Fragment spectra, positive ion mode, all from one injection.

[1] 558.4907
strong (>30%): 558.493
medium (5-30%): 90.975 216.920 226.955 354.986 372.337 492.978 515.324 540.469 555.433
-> Ion formula probably C36H64NO3+. A better scan would help confirm this. It comes off at 10.2 min.

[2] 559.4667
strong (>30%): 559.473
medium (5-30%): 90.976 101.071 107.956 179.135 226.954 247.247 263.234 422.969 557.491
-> Ion formula probably C36H63O4+. A better scan would help confirm this. It comes off at 10.1 min.

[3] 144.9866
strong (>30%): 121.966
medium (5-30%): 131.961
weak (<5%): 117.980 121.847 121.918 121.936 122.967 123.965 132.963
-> Reads as inorganic or metal-containing ion. It comes off at 9.9 min.

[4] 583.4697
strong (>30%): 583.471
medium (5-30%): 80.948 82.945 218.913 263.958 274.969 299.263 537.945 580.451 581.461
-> Ion formula probably C36H64NaO4+. Another ion of the same compound would help confirm this. It comes off at 9.7 min.

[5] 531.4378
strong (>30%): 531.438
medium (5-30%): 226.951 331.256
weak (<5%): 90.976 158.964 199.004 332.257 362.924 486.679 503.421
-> Ion formula probably C32H60NaO4+. Another ion of the same compound would help confirm this. It comes off at 10.1 min.

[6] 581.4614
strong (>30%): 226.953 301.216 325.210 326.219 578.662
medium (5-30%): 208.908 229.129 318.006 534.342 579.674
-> Ion formula probably C36H62NaO4+. A better scan would help confirm this. It comes off at 10.2 min.

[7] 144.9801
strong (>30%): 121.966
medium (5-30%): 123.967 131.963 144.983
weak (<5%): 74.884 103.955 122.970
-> Reads as inorganic or metal-containing ion. A better scan would help confirm this. It comes off at 9.8 min.

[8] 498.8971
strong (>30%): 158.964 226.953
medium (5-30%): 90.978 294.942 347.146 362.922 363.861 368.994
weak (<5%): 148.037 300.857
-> Reads as inorganic or metal-containing ion. It comes off at 10.2 min.

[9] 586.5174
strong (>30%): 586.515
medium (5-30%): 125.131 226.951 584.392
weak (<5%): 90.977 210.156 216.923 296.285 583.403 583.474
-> Composition C36H69NNaO3+; not identified further. Another ion of the same compound would help confirm this. It comes off at 9.8 min.

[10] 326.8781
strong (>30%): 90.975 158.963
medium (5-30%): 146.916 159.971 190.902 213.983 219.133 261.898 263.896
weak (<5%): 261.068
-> Likely salt cluster ion: C2H6O6Cl2Na4K+. A better scan would help confirm this. It comes off at 9.6 min.

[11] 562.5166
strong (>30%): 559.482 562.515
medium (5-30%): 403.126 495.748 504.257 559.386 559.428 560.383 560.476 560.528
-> Ion formula probably C36H68NO3+. A better scan would help confirm this. Much of the strong signal is not assigned to this ion. It comes off at 10.0 min.

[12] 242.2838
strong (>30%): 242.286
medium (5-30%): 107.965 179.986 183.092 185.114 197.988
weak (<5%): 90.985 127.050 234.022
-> Ion formula probably C16H36N+. It comes off at 9.7 min.

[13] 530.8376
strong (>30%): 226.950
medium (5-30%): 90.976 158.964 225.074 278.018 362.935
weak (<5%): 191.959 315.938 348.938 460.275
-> Reads as inorganic or metal-containing ion. It comes off at 9.9 min.

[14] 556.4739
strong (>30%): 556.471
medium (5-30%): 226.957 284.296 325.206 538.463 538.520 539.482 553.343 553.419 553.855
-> Ion formula probably C36H62NO3+. A better scan would help confirm this. It comes off at 9.7 min.

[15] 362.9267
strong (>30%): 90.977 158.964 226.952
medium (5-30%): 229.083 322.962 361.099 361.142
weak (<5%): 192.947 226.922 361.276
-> Reads as inorganic or metal-containing ion. It comes off at 9.9 min.

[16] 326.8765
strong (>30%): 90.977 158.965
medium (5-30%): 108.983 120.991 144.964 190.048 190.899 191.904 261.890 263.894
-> Reads as inorganic or metal-containing ion. It comes off at 10.2 min.

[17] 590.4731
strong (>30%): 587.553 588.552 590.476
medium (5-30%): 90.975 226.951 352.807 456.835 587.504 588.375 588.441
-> Ion formula probably C36H64NO5+. A better scan would help confirm this. Much of the strong signal is not assigned to this ion. It comes off at 9.7 min.

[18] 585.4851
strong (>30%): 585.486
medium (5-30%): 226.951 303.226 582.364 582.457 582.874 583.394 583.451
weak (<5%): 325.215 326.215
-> Ion formula probably C36H66NaO4+. Another ion of the same compound would help confirm this. It comes off at 10.1 min.

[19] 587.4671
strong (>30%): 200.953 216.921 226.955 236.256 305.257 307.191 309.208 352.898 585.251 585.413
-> Ion formula probably C37H63O5+. A better scan would help confirm this. It comes off at 9.8 min.

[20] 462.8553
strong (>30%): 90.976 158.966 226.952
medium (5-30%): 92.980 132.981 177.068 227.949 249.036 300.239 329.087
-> Reads as inorganic or metal-containing ion. It comes off at 10.1 min.

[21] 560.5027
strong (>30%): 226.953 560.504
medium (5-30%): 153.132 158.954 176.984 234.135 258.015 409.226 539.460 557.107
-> Ion formula probably C36H66NO3+. A better scan would help confirm this. It comes off at 9.7 min.

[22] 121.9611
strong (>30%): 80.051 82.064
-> Reads as inorganic or metal-containing ion. A better scan would help confirm this. It comes off at 10.3 min.

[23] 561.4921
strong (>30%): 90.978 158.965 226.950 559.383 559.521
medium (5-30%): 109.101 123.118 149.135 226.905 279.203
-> Ion formula probably C36H65O4+. A better scan would help confirm this. Much of the strong signal is not assigned to this ion. It comes off at 9.7 min.

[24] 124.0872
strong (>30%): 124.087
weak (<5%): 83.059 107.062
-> Composition C6H10N3+; not identified further. A better scan would help confirm this. It comes off at 9.9 min.
Peak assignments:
- 124.087 = C6H10N3+ (precursor)
- 83.059 = C4H7N2+ loss of C2H3N

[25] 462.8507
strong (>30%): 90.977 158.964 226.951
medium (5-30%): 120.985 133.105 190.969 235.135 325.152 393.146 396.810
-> Reads as inorganic or metal-containing ion. A better scan would help confirm this. It comes off at 10.2 min.

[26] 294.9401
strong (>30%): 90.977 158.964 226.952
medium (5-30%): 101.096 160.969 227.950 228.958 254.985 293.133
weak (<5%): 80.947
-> Likely salt cluster ion: C4O4F6Na3+. It comes off at 10.0 min.

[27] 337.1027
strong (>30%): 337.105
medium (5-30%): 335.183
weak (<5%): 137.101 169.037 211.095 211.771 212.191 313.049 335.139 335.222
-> Ion formula probably C18H18NaO5+. A better scan would help confirm this. It comes off at 10.0 min.

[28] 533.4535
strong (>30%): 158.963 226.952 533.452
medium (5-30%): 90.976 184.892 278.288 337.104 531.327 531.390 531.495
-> Composition C32H62NaO4+; not identified further. Another ion of the same compound would help confirm this. Much of the strong signal is not assigned to this ion. It comes off at 10.0 min.

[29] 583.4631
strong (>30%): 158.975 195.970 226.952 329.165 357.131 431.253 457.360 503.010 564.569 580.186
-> Ion formula probably C36H64NaO4+. Another ion of the same compound would help confirm this. It comes off at 9.7 min.

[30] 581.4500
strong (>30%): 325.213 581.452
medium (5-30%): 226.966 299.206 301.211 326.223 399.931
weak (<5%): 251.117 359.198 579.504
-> Ion formula probably C36H62NaO4+. A better scan would help confirm this. It comes off at 10.1 min.
Chance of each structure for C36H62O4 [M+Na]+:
- 0.05 CCCCCC=CCC=CCC=CCC=CCCCC(=O)OC(CCCCCCCCCCCCC)CC(=O)O
- 0.05 CCCCCC=CCC=CCC=CCC=CCCCC(=O)OC(CCCCCCCCCCCCCC)C(=O)O
- 0.04 CCCCCC=CCC=CCC=CCC=CCCCC(=O)OC(CCCCCCCC)CCCCCCC(=O)O
- 0.03 CCCCCC=CCC=CCC=CCC=CCCCC(=O)OC(CCCCCCCCC)CCCCCC(=O)O
- 0.03 CCCCCC=CCC=CCC=CCC=CCCCC(=O)OC(CCCCC)CCCCCCCCCC(=O)O
- 0.80 something else
Peak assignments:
- 581.452 = C36H62NaO4+ (precursor)
- 325.213 = C20H30NaO2+
- 301.211 = C18H30NaO2+

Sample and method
Sample origin: Homo sapiens
Instrument: impact
Sample metadata: time: day 2; material: feces; method: C18 reverse phase, ESI positive, Maxis Impact HD; clinical group: healthy; extract: ethanol-water (9:1)
Project: Malawi Legume Study
Repository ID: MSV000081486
